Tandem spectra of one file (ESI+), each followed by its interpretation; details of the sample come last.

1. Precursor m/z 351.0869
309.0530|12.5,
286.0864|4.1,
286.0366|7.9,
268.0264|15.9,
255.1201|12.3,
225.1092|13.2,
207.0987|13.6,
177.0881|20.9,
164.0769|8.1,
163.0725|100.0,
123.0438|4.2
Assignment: Best ion formula, uncertain: C20H15O6+. A better scan would help confirm this. Some main peaks are unassigned, so the spectrum may be mixed. Eluted at 3.4 min.

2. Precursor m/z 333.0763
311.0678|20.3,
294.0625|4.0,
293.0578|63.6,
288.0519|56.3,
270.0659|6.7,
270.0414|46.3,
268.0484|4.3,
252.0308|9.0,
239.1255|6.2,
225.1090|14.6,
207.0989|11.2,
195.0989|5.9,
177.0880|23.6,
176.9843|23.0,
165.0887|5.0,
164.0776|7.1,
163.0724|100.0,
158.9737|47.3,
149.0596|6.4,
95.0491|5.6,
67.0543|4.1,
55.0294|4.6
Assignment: Best ion formula, uncertain: C20H13O5+. A better scan would help confirm this. Some main peaks are unassigned, so the spectrum may be mixed. Eluted at 3.4 min.

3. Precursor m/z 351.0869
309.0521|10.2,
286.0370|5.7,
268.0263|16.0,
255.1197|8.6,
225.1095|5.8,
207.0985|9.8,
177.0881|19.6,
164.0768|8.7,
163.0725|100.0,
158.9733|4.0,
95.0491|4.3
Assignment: Best ion formula, uncertain: C20H15O6+. A better scan would help confirm this. Some main peaks are unassigned, so the spectrum may be mixed. Eluted at 3.4 min.

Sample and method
MS platform: Q Exactive
Sample metadata: run type: standard; method: C18 reverse phase, positive ESI, Q Exactive; material: altertoxin II; extract: ethyl acetate
Project: Chemical and Genetic Fungal Diversity
Repository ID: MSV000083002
